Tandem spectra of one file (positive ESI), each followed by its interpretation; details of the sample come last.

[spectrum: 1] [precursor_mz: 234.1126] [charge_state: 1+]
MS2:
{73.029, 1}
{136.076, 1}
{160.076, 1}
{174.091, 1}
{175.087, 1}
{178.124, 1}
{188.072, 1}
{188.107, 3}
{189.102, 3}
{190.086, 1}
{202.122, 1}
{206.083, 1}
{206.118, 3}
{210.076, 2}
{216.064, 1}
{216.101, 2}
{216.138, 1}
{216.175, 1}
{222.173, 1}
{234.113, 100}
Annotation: Composition C13H16NO3+; not identified further. Observed at 2.7 min.

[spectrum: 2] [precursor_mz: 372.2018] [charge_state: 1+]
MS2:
{57.071, 7} "C4H9+"
{74.097, 100}
{103.039, 18} "C4H7O3+"
{173.096, 4} "C12H13O+"
{177.091, 3}
{191.071, 3}
{201.091, 5} "C13H13O2+"
{247.096, 3}
{266.105, 3}
{291.120, 3}
{294.098, 3}
{303.337, 3}
{309.096, 4}
{354.116, 4}
Annotation: Tentative composition C18H30NO7+. (p = 0.53). Observed at 2.8 min.

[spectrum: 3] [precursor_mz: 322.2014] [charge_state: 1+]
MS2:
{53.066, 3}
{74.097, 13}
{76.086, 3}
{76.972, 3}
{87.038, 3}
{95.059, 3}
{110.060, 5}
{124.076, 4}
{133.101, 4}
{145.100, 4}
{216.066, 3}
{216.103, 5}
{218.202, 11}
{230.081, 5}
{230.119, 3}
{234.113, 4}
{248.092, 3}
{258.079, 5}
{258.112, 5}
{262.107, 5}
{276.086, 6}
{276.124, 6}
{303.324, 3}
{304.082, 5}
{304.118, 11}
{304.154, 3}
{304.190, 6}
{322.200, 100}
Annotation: Low-mass fragments fit 124.076 C7H10NO+, 110.060 C6H8NO+, 74.097 C4H12N+. Observed at 2.8 min.

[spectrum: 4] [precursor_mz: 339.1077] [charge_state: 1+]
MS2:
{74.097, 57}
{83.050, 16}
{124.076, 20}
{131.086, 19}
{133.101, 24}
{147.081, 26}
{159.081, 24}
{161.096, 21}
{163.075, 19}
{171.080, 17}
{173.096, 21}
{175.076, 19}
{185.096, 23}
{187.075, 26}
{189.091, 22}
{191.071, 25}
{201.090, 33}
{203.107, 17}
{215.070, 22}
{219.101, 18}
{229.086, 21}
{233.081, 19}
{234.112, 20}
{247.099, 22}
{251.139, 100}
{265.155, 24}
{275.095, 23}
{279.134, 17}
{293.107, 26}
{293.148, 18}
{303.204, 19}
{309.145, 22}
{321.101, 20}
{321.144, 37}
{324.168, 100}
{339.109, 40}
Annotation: Likely formula C16H18O8 ([M+H]+, ion C16H19O8+). Observed at 2.8 min.

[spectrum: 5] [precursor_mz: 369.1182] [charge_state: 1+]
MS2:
{69.034, 12} "C4H5O+"
{74.097, 100}
{95.050, 13} "C6H7O+"
{105.070, 14} "C8H9+"
{119.086, 13} "C9H11+"
{121.065, 12} "C8H9O+"
{124.076, 12}
{131.085, 15} "C10H11+"
{135.080, 13} "C9H11O+"
{143.085, 15} "C11H11+"
{151.075, 12} "C9H11O2+"
{159.081, 17} "C11H11O+"
{161.096, 13} "C11H13O+"
{163.075, 12} "C10H11O2+"
{173.096, 13} "C12H13O+"
{175.075, 13}
{185.095, 11}
{199.112, 13} "C14H15O+"
{201.090, 17}
{203.070, 12} "C12H11O3+"
{203.105, 13}
{205.086, 13} "C12H13O3+"
{213.090, 12}
{215.106, 14}
{217.086, 28} "C13H13O3+"
{231.101, 14}
{241.083, 14}
{245.081, 14} "C14H13O4+"
{259.097, 19} "C15H15O4+"
{263.094, 13}
{287.094, 14}
{291.095, 12}
{305.105, 28}
{323.119, 14}
{333.098, 16} "C17H17O7+ loss of 2 H2O"
{351.113, 24}
Annotation: Tentative composition C17H21O9+. This scan alone may not settle the call. (p = 0.82). Observed at 2.8 min.

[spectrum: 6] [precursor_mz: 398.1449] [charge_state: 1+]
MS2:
{57.071, 10} "C4H9+"
{74.097, 100} "C4H12N+"
{218.149, 13}
{246.114, 3}
{318.169, 3}
{334.092, 4}
{334.133, 5}
{362.127, 3}
{380.135, 6} "C18H22NO8+ loss of H2O"
Annotation: Tentative composition C18H24NO9+. Another ion of the same compound would help confirm this. (p = 0.77). Observed at 2.8 min.

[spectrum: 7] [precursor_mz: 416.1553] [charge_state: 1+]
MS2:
{57.071, 10} "C4H9+"
{74.097, 100}
{75.101, 3}
{89.060, 33} "C4H9O2+"
{133.086, 22} "C6H13O3+"
{177.112, 4} "C8H17O4+"
{218.955, 10}
{303.338, 3}
{317.103, 5} "C17H17O6+ loss of CH9NO4"
{324.109, 3}
{335.112, 3}
{363.105, 4}
{371.228, 3}
Annotation: Tentative composition C18H26NO10+. This scan alone may not settle the call. (p = 0.87). Observed at 2.8 min.

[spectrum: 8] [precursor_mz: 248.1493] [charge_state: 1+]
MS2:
{57.034, 23} "C3H5O+"
{59.050, 44} "C3H7O+"
{60.045, 29} "C2H6NO+"
{69.071, 23} "C5H9+"
{83.050, 28} "C5H7O+"
{85.029, 21} "C4H5O2+"
{86.061, 19} "C4H8NO+"
{89.060, 87} "C4H9O2+"
{96.081, 24} "C6H10N+"
{97.065, 100} "C6H9O+"
{100.040, 20} "C4H6NO2+"
{100.076, 30} "C5H10NO+"
{101.060, 28} "C5H9O2+"
{110.097, 21} "C7H12N+"
{112.076, 35} "C6H10NO+"
{113.060, 57} "C6H9O2+"
{114.091, 35} "C6H12NO+"
{115.075, 21} "C6H11O2+"
{119.086, 19} "C9H11+"
{125.059, 27} "C7H9O2+"
{126.092, 28} "C7H12NO+"
{138.091, 32} "C8H12NO+"
{139.075, 42} "C8H11O2+"
{142.087, 37} "C7H12NO2+"
{149.071, 59}
{157.086, 100} "C8H13O3+ loss of C3H9NO2"
{174.091, 31}
{184.098, 21} "C9H14NO3+ loss of C2H8O2"
{192.102, 26}
{198.113, 19} "C10H16NO3+ loss of CH6O2"
{202.087, 25}
{203.081, 61}
{216.102, 26}
{216.123, 33} "C10H18NO4+ loss of CH4O"
{220.096, 19}
{230.117, 34}
Annotation: Likely formula C11H21NO5 ([M+H]+, ion C11H22NO5+). (p = 0.74). Observed at 2.8 min.

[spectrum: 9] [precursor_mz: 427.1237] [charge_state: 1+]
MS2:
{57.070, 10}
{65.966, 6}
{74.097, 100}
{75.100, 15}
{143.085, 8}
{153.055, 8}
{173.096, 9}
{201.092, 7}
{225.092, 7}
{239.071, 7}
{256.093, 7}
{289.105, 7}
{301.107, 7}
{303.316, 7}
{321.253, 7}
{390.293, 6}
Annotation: Low-mass fragments fit 153.055 C8H9O3+, 74.097 C4H12N+, 57.070 C4H9+. Observed at 2.8 min.

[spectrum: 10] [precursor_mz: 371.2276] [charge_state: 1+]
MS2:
{57.070, 3}
{74.097, 36}
{75.100, 4}
{89.060, 100} "C4H9O2+ from *CCOCCO"
{133.086, 29} "C6H13O3+ from *CCOCCOCCO"
{143.085, 3}
{159.080, 4} "C11H11O+"
{177.112, 4}
{187.075, 4}
{215.107, 3}
{217.086, 3}
{218.257, 11}
{247.097, 4}
Annotation: Likely Octaethylene glycol, OCCOCCOCCOCCOCCOCCOCCOCCO (C16H34O9, [M+H]+). (p = 0.71). Observed at 2.8 min.
Possible structures for C16H34O9 [M+H]+ (probability): Octaethylene glycol, OCCOCCOCCOCCOCCOCCOCCOCCO, p=71%; not listed, p=29%

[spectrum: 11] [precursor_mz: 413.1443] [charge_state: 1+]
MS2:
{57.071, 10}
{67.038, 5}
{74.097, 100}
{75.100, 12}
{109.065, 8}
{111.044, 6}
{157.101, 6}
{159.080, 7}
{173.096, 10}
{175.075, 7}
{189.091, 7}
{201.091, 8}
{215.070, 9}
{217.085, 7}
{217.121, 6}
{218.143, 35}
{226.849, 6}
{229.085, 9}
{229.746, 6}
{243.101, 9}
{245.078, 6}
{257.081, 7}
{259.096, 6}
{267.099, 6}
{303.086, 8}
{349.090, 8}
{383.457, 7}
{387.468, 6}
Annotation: Tentative composition C19H25O10+. This scan alone may not settle the call. Much of the strong signal is not assigned to this ion. Observed at 2.9 min.

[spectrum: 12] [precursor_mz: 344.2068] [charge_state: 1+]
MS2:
{57.071, 7} "C4H9+"
{74.097, 100} "C4H12N+"
{81.070, 5} "C6H9+"
{86.097, 5} "C5H12N+"
{88.040, 9} "C3H6NO2+"
{95.049, 7} "C6H7O+"
{123.117, 5} "C9H15+"
{134.067, 4}
{191.069, 4}
{201.090, 5}
{210.148, 10}
{219.225, 18}
{220.098, 6}
{245.118, 5} "C15H17O3+ loss of C2H13NO3"
{262.112, 6}
{263.094, 5}
{281.103, 6}
{291.121, 5}
{327.104, 5}
Annotation: Tentative composition C17H30NO6+. This scan alone may not settle the call. (p = 0.78). Observed at 2.9 min.

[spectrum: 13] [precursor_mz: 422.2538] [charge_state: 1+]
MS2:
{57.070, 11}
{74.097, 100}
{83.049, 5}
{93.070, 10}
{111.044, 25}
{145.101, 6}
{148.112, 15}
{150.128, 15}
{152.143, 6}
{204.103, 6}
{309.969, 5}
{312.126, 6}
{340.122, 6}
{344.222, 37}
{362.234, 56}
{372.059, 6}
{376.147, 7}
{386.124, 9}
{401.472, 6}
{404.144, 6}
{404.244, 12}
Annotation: Mass differences fit H2O to 404.244, C2H4O2 to 362.234. Tentative formulas, best first: C23H36NO6+, score 0.93. The first would be C23H35NO6 as [M+H]+. Under C23H36NO6+: main product ions: 404.244 C23H34NO5+, 362.234 C21H32NO4+, 344.222 C21H30NO3+, 204.103 C12H14NO2+, 152.143 C10H18N+, 150.128 C10H16N+, 148.112 C10H14N+, 145.101 C11H13+, 111.044 C6H7O2+, 93.070 C7H9+, 83.049 C5H7O+, 74.097 C4H12N+, 57.070 C4H9+. Observed at 2.9 min.

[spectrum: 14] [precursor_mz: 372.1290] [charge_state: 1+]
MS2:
{57.070, 9} "C4H9+"
{69.034, 3}
{74.097, 100}
{75.100, 3}
{161.059, 3}
{203.105, 4}
{217.122, 3}
{218.180, 15}
{263.090, 4}
{291.120, 3}
{303.342, 4}
{309.097, 4}
{319.117, 5}
{337.088, 4}
{337.128, 4}
{354.117, 5}
Annotation: Tentative composition C16H22NO9+. This scan alone may not settle the call. (p = 0.87). Observed at 2.9 min.

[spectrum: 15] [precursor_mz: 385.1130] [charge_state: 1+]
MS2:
{57.070, 8} "C4H9+"
{59.050, 7} "C3H7O+"
{74.097, 74}
{87.044, 33} "C4H7O2+"
{89.060, 75} "C4H9O2+"
{95.050, 6} "C6H7O+"
{103.039, 100} "C4H7O3+"
{103.075, 7} "C5H11O2+"
{119.049, 5} "C8H7O+"
{131.070, 14} "C6H11O3+"
{131.085, 5} "C10H11+"
{133.086, 22} "C6H13O3+"
{143.086, 6} "C11H11+"
{145.101, 5} "C11H13+"
{147.065, 6} "C6H11O4+"
{159.080, 7} "C11H11O+"
{185.096, 5} "C13H13O+"
{187.075, 7} "C12H11O2+"
{187.111, 6} "C13H15O+"
{189.091, 7} "C12H13O2+"
{191.070, 7} "C11H11O3+"
{199.074, 6}
{201.091, 6} "C13H13O2+"
{203.068, 5}
{213.091, 5} "C14H13O2+"
{215.070, 7} "C13H11O3+"
{215.106, 6}
{217.085, 8}
{218.952, 18}
{233.080, 8}
{243.102, 5} "C15H15O3+"
{245.079, 6}
{257.081, 6} "C15H13O4+"
{275.092, 6} "C15H15O5+"
{303.122, 5}
{349.093, 5} "C17H17O8+ loss of 2 H2O"
Annotation: Tentative composition C17H21O10+. (p = 0.51). Observed at 2.9 min.

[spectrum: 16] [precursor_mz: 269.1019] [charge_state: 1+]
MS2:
{69.034, 9} "C4H5O+"
{83.050, 19} "C5H7O+"
{93.070, 10} "C7H9+"
{95.050, 7} "C6H7O+"
{107.086, 12} "C8H11+"
{109.065, 7} "C7H9O+"
{111.044, 17} "C6H7O2+"
{119.085, 8} "C9H11+"
{121.065, 12} "C8H9O+"
{121.101, 10} "C9H13+"
{123.080, 8} "C8H11O+"
{131.086, 8} "C10H11+"
{133.065, 8} "C9H9O+"
{133.101, 14} "C10H13+"
{135.080, 11} "C9H11O+"
{137.060, 18} "C8H9O2+"
{145.101, 9}
{149.059, 19}
{149.096, 19} "C10H13O+"
{153.091, 13} "C9H13O2+"
{159.080, 13} "C11H11O+"
{161.096, 11}
{163.075, 21} "C10H11O2+"
{177.056, 9} "C10H9O3+ loss of C3H8O3"
{177.091, 49} "C11H13O2+ loss of C2H4O4"
{179.086, 7}
{181.101, 8}
{191.069, 9}
{191.108, 7} "C12H15O2+ loss of CH2O4"
{195.101, 20} "C11H15O3+ loss of C2H2O3"
{205.087, 57} "C12H13O3+ loss of CH2O2 + H2O"
{205.122, 10}
{223.095, 100}
{227.106, 7}
{237.125, 8}
{241.122, 12}
Annotation: Likely formula C13H16O6 ([M+H]+, ion C13H17O6+). (p = 0.85). Observed at 3.0 min.

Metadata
Source given for the study: environmental samples
Instrument: Q Exactive
Study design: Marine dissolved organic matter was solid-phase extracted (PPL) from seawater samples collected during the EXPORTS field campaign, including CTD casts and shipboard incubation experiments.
Setting: CTD cast seawater
Method: LC-MS/MS positive mode, Q Exactive
Material: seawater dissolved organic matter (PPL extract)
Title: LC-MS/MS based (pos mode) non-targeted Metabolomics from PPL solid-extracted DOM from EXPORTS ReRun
Tags: dom, EXPORTS, Marine Metabolomics
